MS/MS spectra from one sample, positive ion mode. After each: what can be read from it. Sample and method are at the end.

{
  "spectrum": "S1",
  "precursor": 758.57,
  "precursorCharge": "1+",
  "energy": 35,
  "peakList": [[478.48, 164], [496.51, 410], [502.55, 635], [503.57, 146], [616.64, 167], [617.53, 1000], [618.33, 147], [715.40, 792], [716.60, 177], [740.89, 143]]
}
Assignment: Tentative composition C42H81NO8P+. The call may need more than this one scan. Estimated probability 0.76. RT 2391 s.

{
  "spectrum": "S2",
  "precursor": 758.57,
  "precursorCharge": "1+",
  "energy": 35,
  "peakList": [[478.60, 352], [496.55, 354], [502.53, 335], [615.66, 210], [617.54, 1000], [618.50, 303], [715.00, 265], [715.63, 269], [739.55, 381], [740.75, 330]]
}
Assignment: Tentative composition C42H81NO8P+. The call may need more than this one scan. RT 2391 s.

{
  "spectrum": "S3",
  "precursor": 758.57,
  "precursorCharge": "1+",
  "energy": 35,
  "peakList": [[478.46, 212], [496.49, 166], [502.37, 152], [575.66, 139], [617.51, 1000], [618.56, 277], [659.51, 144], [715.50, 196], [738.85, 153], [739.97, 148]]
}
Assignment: Tentative composition C42H81NO8P+. The call may need more than this one scan. Estimated probability 0.76. RT 2393 s.

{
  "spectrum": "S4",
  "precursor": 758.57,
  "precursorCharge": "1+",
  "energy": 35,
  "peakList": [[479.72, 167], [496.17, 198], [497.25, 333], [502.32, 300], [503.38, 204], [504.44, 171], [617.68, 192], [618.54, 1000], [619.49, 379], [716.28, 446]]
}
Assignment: Tentative composition C42H81NO8P+. The call may need more than this one scan. RT 2391 s.

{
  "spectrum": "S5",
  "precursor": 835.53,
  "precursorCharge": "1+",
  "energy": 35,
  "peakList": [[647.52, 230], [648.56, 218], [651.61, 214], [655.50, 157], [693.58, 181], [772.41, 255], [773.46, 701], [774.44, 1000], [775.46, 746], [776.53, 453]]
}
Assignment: Tentative composition C43H80O13P+. The call may need more than this one scan. RT 2392 s.

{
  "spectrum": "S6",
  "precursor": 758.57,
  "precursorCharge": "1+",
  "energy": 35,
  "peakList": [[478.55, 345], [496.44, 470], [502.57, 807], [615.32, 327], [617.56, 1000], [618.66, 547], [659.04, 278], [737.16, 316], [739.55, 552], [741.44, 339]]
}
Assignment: Tentative composition C42H81NO8P+. The call may need more than this one scan. RT 2395 s.

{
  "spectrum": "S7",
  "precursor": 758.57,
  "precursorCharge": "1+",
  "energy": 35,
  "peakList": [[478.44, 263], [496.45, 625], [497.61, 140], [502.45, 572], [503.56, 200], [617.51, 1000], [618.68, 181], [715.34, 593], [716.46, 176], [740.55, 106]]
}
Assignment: Tentative composition C42H81NO8P+. The call may need more than this one scan. Estimated probability 0.76. RT 2393 s.

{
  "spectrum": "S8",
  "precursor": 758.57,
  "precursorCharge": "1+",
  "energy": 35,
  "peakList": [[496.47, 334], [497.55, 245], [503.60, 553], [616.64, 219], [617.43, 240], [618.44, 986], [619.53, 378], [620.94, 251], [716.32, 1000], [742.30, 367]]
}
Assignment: Tentative composition C42H81NO8P+. The call may need more than this one scan. RT 2393 s.

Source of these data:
Listed for the study as a whole: Medicago truncatula, blank sample
MS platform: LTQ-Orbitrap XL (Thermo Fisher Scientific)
Sample metadata: cultivar: Jemalong A17; treatment: 34S-labeled; organism: Medicago truncatula; tissue: shoot
Title: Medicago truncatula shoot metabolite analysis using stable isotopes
